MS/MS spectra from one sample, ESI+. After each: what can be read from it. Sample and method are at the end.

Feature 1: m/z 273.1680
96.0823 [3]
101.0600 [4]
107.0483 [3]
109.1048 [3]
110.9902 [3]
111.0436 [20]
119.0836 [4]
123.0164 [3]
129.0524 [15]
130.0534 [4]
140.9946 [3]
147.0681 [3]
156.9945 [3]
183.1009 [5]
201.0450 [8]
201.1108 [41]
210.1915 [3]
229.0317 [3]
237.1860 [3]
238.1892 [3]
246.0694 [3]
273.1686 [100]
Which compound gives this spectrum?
Tentative composition C14H25O5+. Confidence 0.62. RT 278 s.
Assigned peaks: m/z 101.0600 C5H9O2+ loss of C9H16O3 | m/z 107.0483 C7H7O+ loss of C7H18O4 | m/z 111.0436 C6H7O2+ loss of C8H18O3 | m/z 119.0836 C9H11+ loss of C5H14O5 | m/z 129.0524 C6H9O3+ loss of C8H16O2 | m/z 183.1009 C10H15O3+ loss of C4H10O2 | m/z 201.1108 C10H17O4+ loss of C4H8O | m/z 273.1686 C14H25O5+ precursor

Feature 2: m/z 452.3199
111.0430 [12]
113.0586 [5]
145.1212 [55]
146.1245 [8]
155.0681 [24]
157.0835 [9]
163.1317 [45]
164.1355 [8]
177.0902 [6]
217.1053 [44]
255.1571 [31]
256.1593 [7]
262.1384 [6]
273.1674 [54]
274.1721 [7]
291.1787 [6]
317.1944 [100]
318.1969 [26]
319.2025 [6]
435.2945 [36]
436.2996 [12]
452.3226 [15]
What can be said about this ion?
Composition C22H46NO8+; not identified further. RT 359 s.

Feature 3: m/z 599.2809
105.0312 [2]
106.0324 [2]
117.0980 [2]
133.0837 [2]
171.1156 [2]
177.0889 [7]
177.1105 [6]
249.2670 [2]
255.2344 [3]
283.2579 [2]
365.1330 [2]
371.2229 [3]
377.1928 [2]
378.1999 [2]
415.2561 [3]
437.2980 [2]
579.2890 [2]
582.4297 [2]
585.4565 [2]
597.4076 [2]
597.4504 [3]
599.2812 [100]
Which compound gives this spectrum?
Tentative composition C34H39N4O6+. This spectrum alone may not be enough to confirm it. Confidence 0.52. RT 417 s.
Candidates for C34H38N4O6 [M+H]+, with the chance of each: C=CC1=C(C)C(=Cc2[nH]c(Cc3[nH]c(C=C4NC(=O)C(C)=C4C=C)c(C)c3CCC(=O)O)c(CCC(=O)OC)c2C)NC1=O 5% | C=CC1=C(C)C(=O)NC1=Cc1[nH]c(C(C)c2[nH]c(C=C3NC(=O)C(C)=C3C=C)c(C)c2CCC(=O)O)c(CCC(=O)O)c1C 4% | C=CC1=C(C)C(=Cc2[nH]c(Cc3[nH]c(C=C4NC(=O)C(C)=C4C=C)c(C)c3CCC(=O)OC)c(CCC(=O)O)c2C)NC1=O 3% | C=CC1=C(C)C(=Cc2[nH]c(Cc3[nH]c(C=C4NC(=O)C(C=C)=C4C)c(C)c3CCC(=O)OC)c(CCC(=O)O)c2C)NC1=O 3% | other 85%
Assigned peaks: m/z 171.1156 C13H15+ | m/z 177.0889 C11H13O2+ | m/z 365.1330 C22H21O5+ | m/z 599.2812 C34H39N4O6+ precursor

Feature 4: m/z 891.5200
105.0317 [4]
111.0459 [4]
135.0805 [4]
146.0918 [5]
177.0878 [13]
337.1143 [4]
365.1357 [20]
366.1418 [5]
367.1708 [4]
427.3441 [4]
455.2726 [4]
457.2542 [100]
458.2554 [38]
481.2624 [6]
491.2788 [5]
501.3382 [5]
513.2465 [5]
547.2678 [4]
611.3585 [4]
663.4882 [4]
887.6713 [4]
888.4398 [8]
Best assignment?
C50H76NaO12+; most likely C25H38O6 as [2M+Na]+. No structure assigned. Another ion of the same compound would help confirm this. Confidence 0.75. RT 457 s.
Assigned peaks: m/z 135.0805 C9H11O+ | m/z 177.0878 C9H14NaO2+ | m/z 427.3441 C25H47O5+

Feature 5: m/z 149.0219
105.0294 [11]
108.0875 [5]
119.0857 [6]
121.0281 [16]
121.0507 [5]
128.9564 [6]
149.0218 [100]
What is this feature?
Tentative composition C8H5O3+. This scan alone may not settle the call. RT 508 s.

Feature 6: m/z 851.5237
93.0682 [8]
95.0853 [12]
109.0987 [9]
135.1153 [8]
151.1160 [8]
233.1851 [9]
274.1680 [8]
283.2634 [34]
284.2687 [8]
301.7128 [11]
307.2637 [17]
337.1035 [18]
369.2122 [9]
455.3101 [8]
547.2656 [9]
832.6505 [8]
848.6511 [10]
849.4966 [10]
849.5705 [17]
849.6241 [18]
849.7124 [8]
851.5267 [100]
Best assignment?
C45H80KO12+; most likely C45H80O12 as [M+K]+. No structure assigned. Another ion of the same compound would help confirm this. Confidence 0.75. RT 561 s.
Assigned peaks: m/z 93.0682 C7H9+ | m/z 95.0853 C7H11+ | m/z 109.0987 C8H13+ | m/z 135.1153 C10H15+ | m/z 283.2634 C18H35O2+ | m/z 307.2637 C20H35O2+ | m/z 369.2122 C16H33O9+ | m/z 851.5267 C45H80KO12+ precursor

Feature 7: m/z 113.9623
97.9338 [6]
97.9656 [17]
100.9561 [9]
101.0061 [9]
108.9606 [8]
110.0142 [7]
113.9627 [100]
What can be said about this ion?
Likely inorganic or metal-containing ion. Confidence 0.80. RT 597 s.

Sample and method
Source: Homo sapiens
Acquired on: maXis
Study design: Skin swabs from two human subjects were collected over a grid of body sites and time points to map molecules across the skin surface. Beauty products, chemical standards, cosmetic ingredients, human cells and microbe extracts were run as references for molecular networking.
Material: skin swab
Study: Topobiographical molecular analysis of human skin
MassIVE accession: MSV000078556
